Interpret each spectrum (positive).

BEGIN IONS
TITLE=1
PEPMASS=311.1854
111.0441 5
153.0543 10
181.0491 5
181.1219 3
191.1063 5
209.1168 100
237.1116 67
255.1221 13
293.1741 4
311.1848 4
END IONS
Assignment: Composition C17H27O5+; not identified further. This scan alone may not settle the call. Retention time: 9.2 min.

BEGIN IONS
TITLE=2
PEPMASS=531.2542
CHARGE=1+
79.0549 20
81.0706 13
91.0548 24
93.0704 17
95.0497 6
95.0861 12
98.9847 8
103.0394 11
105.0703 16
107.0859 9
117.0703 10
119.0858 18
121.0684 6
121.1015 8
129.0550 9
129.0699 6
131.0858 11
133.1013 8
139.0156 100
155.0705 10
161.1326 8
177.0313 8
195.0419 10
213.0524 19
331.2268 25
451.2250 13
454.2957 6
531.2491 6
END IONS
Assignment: Fragments with one fitting formula: 161.1326 C12H17+, 155.0705 C8H11O3+, 131.0858 C10H11+, 129.0699 C10H9+, 129.0550 C6H9O3+, 121.1015 C9H13+, 119.0858 C9H11+, 117.0703 C9H9+, 107.0859 C8H11+, 105.0703 C8H9+, 103.0394 C4H7O3+, 95.0861 C7H11+, 95.0497 C6H7O+, 93.0704 C7H9+, 91.0548 C7H7+, 81.0706 C6H9+, 79.0549 C6H7+. Retention time: 9.4 min.

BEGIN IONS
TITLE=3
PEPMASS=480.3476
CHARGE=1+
93.0705 2
107.0860 3
151.0756 6 C9H11O2+
177.0915 2
184.0735 11
214.1588 5 C15H20N+
229.1826 7
436.3577 100 C30H46NO+ loss of CO2
480.3488 25 precursor
END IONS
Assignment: Tentative composition C31H46NO3+. Retention time: 9.4 min.
Chance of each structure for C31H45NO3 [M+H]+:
  CC1(C)CCC2(C(=O)O)CCC3(C)C(=CCC4C5(C)Cc6cnoc6C(C)(C)C5CCC43C)C2C1 0.27
  CC1CCC2(C(=O)O)CCC3(C)C(=CCC4C5(C)Cc6cnoc6C(C)(C)C5CCC43C)C2C1C 0.14
  something else 0.59

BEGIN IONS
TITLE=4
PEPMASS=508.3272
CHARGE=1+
86.0970 5 C5H12N+
104.1075 100 C5H14NO+
132.1021 23 C6H14NO2+
178.1075 6 C7H16NO4+
508.3274 57 precursor
END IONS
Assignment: [M+H]+ of C28H45NO7; probably CCC=CCC=CCC=CCC=CCC=CCC(=O)OCC(O)COC(OCC[N+](C)(C)C)C(=O)[O-] or a near isomer. Retention time: 9.4 min.
Chance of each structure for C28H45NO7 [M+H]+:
  CCC=CCC=CCC=CCC=CCC=CCC(=O)OCC(O)COC(OCC[N+](C)(C)C)C(=O)[O-] 0.71
  something else 0.29

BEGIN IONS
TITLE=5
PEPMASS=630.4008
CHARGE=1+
79.0549 3
81.0706 4
91.0549 4
93.0705 5 C7H9+
95.0497 3
95.0861 3
96.0450 14 C5H6NO+
104.1075 16 C5H14NO+
105.0704 5 C8H9+
107.0860 5 C8H11+
119.0859 5 C9H11+
121.1015 3
131.0858 5 C10H11+
132.1022 3
133.1014 4
143.0857 3
145.1013 4
157.1012 3
159.1171 3
161.0962 3
163.1119 2
171.1170 3
172.0606 17 C7H10NO4+
175.1119 3
184.0735 5
190.0711 3
580.3641 3
598.3746 100 C35H52NO7+ loss of CH4O
END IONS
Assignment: Tentative composition C36H56NO8+. Retention time: 9.3 min.

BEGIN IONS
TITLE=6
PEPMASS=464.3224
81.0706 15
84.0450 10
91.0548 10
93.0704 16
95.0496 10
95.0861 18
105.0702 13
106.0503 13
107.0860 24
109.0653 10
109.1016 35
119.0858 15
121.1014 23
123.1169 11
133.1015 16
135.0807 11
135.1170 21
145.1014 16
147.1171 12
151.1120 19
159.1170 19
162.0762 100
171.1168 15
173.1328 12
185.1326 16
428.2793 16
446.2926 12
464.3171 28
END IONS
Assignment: Tentative formulas, best first: C23H46NO8+ (score 0.74, explains 92%). If C23H46NO8+: assigned ions: 185.1326 C14H17+, 173.1328 C13H17+, 171.1168 C13H15+, 162.0762 C6H12NO4+, 159.1170 C12H15+, 151.1120 C10H15O+, 147.1171 C11H15+, 135.1170 C10H15+, 135.0807 C9H11O+, 123.1169 C9H15+, 121.1014 C9H13+, 119.0858 C9H11+, 109.1016 C8H13+, 109.0653 C7H9O+, 107.0860 C8H11+, 105.0702 C8H9+, 95.0861 C7H11+, 95.0496 C6H7O+, 93.0704 C7H9+, 91.0548 C7H7+, 81.0706 C6H9+. Retention time: 9.5 min.

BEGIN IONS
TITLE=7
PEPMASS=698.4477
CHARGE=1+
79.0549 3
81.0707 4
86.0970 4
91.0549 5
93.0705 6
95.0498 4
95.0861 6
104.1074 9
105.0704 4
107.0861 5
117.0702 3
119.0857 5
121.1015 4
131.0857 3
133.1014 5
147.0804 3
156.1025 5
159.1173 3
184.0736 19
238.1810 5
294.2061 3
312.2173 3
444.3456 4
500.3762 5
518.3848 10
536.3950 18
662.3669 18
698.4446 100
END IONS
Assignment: Precursor loses C6H10O5 to 536.3950, C6H12O6 to 518.3848. Fragments with one fitting formula: 159.1173 C12H15+, 156.1025 C8H14NO2+, 131.0857 C10H11+, 121.1015 C9H13+, 119.0857 C9H11+, 117.0702 C9H9+, 107.0861 C8H11+, 105.0704 C8H9+, 104.1074 C5H14NO+, 95.0861 C7H11+, 95.0498 C6H7O+, 93.0705 C7H9+, 91.0549 C7H7+, 86.0970 C5H12N+, 81.0707 C6H9+, 79.0549 C6H7+. Retention time: 9.4 min.

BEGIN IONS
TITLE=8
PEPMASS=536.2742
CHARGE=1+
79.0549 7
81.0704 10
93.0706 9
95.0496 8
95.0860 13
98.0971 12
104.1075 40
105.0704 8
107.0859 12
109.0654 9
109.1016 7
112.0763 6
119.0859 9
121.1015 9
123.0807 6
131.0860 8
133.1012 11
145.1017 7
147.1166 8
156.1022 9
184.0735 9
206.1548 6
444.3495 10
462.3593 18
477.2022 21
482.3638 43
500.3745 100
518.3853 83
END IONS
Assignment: Precursor loses C3H9N to 477.2022. Fragments with one fitting formula: 156.1022 C8H14NO2+, 131.0860 C10H11+, 123.0807 C8H11O+, 121.1015 C9H13+, 119.0859 C9H11+, 112.0763 C6H10NO+, 109.1016 C8H13+, 109.0654 C7H9O+, 107.0859 C8H11+, 105.0704 C8H9+, 104.1075 C5H14NO+, 98.0971 C6H12N+, 95.0860 C7H11+, 95.0496 C6H7O+, 93.0706 C7H9+, 81.0704 C6H9+, 79.0549 C6H7+. Retention time: 9.4 min.

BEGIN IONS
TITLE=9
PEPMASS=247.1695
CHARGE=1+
81.0705 10 C6H9+
91.0548 11 C7H7+
93.0703 11 C7H9+
95.0498 11 C6H7O+
95.0860 18 C7H11+
105.0703 14 C8H9+
107.0861 12 C8H11+
119.0858 18 C9H11+
124.0873 76
131.0858 23 C10H11+
133.1014 13
145.1013 45
149.0964 12 C10H13O+ loss of C6H10O
159.1169 49 C12H15+ loss of C4H8O2
163.1120 11 C11H15O+ loss of C5H8O
171.1170 11 C13H15+ loss of C3H8O2
173.0968 20 C12H13O+ loss of C4H10O
173.1325 20 C13H17+ loss of C3H6O2
187.1122 29 C13H15O+ loss of C3H8O
187.1487 17 C14H19+ loss of C2H4O2
191.1069 18 C12H15O2+ loss of C4H8
201.1274 19 C14H17O+ loss of C2H6O
201.1637 36 C15H21+ loss of CH2O2
205.1232 14 C13H17O2+ loss of C3H6
219.1753 16 C15H23O+ loss of CO
229.1228 26
229.1595 18 C16H21O+ loss of H2O
247.1697 100 precursor
END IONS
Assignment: Composition C16H23O2+; not identified further. Retention time: 9.5 min.

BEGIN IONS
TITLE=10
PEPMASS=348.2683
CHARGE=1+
79.0549 3 C6H7+
81.0705 3 C6H9+
85.0655 3
91.0547 4 C7H7+
93.0704 3 C7H9+
105.0704 4 C8H9+
107.0861 3 C8H11+
119.0859 4 C9H11+
131.0857 4 C10H11+
133.1013 3
143.0855 3 C11H11+
145.1013 4
157.1011 3 C12H13+
162.1278 4 C11H16N+
174.1275 3 C12H16N+
183.1172 5 C14H15+
200.1435 5 C14H18N+
211.1483 4 C16H19+
240.1749 4 C17H22N+
249.1479 11
267.1748 4
271.1695 4
277.1423 3
285.1852 6
306.2225 3 C22H28N+ loss of C3H6
313.1803 8
331.1906 10
348.2687 100 precursor
END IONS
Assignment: Tentative composition C25H34N+. This ion alone may not settle the call. Retention time: 9.4 min.

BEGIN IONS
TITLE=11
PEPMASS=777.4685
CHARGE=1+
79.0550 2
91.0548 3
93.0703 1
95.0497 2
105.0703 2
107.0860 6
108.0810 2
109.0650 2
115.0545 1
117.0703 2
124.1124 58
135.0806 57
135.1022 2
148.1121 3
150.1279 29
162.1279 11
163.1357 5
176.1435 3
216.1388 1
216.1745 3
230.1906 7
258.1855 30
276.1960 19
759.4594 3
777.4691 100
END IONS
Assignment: Fragments with one fitting formula: 162.1279 C11H16N+, 150.1279 C10H16N+, 135.0806 C9H11O+, 124.1124 C8H14N+, 107.0860 C8H11+. Retention time: 9.3 min.

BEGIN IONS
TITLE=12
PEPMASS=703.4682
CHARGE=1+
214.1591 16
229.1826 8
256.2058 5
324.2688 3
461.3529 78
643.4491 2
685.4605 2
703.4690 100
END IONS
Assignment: Tentative formulas, best first: C43H63N2O6+ (score 0.79, explains 84%). If right, neutral C43H62N2O6, [M+H]+. If C43H63N2O6+: fragments: 461.3529 C31H45N2O+, 214.1591 C15H20N+. Retention time: 9.2 min.

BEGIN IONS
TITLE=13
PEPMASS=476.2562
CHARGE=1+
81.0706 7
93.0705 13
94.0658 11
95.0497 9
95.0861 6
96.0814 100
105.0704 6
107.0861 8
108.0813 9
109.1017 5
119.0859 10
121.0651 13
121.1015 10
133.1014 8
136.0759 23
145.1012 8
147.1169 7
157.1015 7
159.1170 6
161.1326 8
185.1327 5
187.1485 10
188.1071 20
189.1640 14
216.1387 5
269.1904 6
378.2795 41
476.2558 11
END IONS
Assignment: Tentative formulas, best first: C26H39NO5P+ (score 0.37, explains 100%). Precursor loses H3PO4 to 378.2795. Fragments with one fitting formula: 161.1326 C12H17+, 159.1170 C12H15+, 157.1015 C12H13+, 147.1169 C11H15+, 136.0759 C8H10NO+, 121.1015 C9H13+, 121.0651 C8H9O+, 119.0859 C9H11+, 109.1017 C8H13+, 108.0813 C7H10N+, 107.0861 C8H11+, 105.0704 C8H9+, 96.0814 C6H10N+, 95.0861 C7H11+, 95.0497 C6H7O+, 94.0658 C6H8N+, 93.0705 C7H9+, 81.0706 C6H9+. Retention time: 9.5 min.

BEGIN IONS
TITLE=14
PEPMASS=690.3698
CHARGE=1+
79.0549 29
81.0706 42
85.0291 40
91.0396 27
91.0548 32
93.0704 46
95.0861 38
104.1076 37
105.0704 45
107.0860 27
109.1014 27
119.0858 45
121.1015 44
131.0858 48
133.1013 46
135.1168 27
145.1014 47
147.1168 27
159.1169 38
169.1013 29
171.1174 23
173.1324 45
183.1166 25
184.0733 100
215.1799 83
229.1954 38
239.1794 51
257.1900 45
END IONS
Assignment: Fragments with one fitting formula: 171.1174 C13H15+, 169.1013 C13H13+, 159.1169 C12H15+, 147.1168 C11H15+, 135.1168 C10H15+, 131.0858 C10H11+, 121.1015 C9H13+, 119.0858 C9H11+, 109.1014 C8H13+, 107.0860 C8H11+, 105.0704 C8H9+, 104.1076 C5H14NO+, 95.0861 C7H11+, 93.0704 C7H9+, 91.0548 C7H7+, 91.0396 C3H7O3+, 85.0291 C4H5O2+, 81.0706 C6H9+, 79.0549 C6H7+. Retention time: 9.1 min.

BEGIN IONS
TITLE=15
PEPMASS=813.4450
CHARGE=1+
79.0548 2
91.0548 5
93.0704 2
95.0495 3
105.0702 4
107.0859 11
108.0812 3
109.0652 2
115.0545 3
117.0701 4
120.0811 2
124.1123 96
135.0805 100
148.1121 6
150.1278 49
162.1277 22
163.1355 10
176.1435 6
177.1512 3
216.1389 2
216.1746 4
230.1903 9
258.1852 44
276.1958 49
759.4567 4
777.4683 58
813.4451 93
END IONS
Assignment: Fragments with one fitting formula: 150.1278 C10H16N+, 148.1121 C10H14N+, 135.0805 C9H11O+, 124.1123 C8H14N+, 107.0859 C8H11+. Retention time: 9.4 min.

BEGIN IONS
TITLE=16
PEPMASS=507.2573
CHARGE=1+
79.0550 16 C6H7+
81.0705 25 C6H9+
83.0498 14 C5H7O+
91.0549 19 C7H7+
93.0706 22 C7H9+
95.0497 23 C6H7O+
95.0863 27 C7H11+
104.1077 16
105.0702 30 C8H9+
107.0860 27 C8H11+
109.0653 20 C7H9O+
109.1016 19 C8H13+
119.0859 26 C9H11+
121.1019 26 C9H13+
123.0810 16 C8H11O+
131.0858 16 C10H11+
133.1013 23
135.0811 16 C9H11O+
145.1015 18
147.1173 20 C11H15+
149.0963 16 C10H13O+
157.1015 14 C12H13+
159.1170 19 C12H15+
161.0966 14 C11H13O+
173.0965 17 C12H13O+
230.2488 19
278.2852 24
507.2565 100 precursor
END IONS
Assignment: Tentatively the lipid MGMG 16:4 (C25H40O9, [M+Na]+). This ion alone may not settle the call. Retention time: 9.3 min.

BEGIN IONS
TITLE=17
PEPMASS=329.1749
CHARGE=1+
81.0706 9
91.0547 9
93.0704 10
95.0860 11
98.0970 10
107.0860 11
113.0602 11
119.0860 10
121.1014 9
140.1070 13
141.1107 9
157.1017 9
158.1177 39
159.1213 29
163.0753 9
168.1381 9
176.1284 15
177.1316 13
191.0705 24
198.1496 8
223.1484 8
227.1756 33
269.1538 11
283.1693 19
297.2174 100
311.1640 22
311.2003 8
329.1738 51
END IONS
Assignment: Precursor loses CH2O2 to 283.1693, C2H4O2 to 269.1538. Fragments with one fitting formula: 158.1177 C8H16NO2+, 157.1017 C12H13+, 140.1070 C8H14NO+, 121.1014 C9H13+, 119.0860 C9H11+, 113.0602 C6H9O2+, 107.0860 C8H11+, 98.0970 C6H12N+, 95.0860 C7H11+, 93.0704 C7H9+, 91.0547 C7H7+, 81.0706 C6H9+. Retention time: 9.1 min.

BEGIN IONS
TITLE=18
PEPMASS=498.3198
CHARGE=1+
81.0706 3
83.0499 2
86.0970 11 C5H12N+
91.0549 3
93.0706 5 C7H9+
95.0497 4
95.0862 4
104.1075 23 C5H14NO+
105.0704 4 C8H9+
107.0860 4 C8H11+
109.0654 3
109.1016 3
119.0858 5 C9H11+
121.0653 3
121.1016 2
123.0811 3
125.0001 5 C2H6O4P+
125.0602 5 C7H9O2+
131.0860 3
133.1015 3
135.0811 3
145.1018 4
149.0965 2
167.0708 5 C9H11O3+
168.0786 100 C5H15NO3P+
184.0736 84 C5H15NO4P+
462.3578 9
480.2885 9
END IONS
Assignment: C23H49NO8P+; most likely C23H48NO8P as [M+H]+. No structure assigned. This scan alone may not settle the call. Retention time: 9.4 min.

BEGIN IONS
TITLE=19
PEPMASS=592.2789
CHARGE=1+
79.0549 25 C6H7+
81.0705 31 C6H9+
91.0548 38 C7H7+
93.0704 39 C7H9+
95.0861 34 C7H11+
104.1074 26 C5H14NO+
105.0703 45 C8H9+
107.0859 26 C8H11+
117.0702 30 C9H9+
119.0858 48 C9H11+
121.1015 28 C9H13+
131.0856 50 C10H11+
133.1013 48
135.1169 27 C10H15+
145.1012 44
147.1169 31 C11H15+
159.1169 44 C12H15+
161.1326 33 C12H17+
169.1013 30 C13H13+
173.1326 54 C13H17+
183.1168 26 C14H15+
184.0737 28
197.1325 26 C15H17+
213.1639 32 C16H21+
215.1795 100 C16H23+
229.1953 50 C17H25+
239.1795 69 C18H23+
257.1899 86
END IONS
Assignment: Tentative composition C25H47NNaO11S+. This ion alone may not settle the call. Retention time: 9.4 min.

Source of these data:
Source given for the study: environmental samples
Mass spectrometer: Q Exactive
Preparation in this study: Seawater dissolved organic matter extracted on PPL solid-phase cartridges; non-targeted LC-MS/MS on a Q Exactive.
Extract: PPL solid-phase extraction
Setting: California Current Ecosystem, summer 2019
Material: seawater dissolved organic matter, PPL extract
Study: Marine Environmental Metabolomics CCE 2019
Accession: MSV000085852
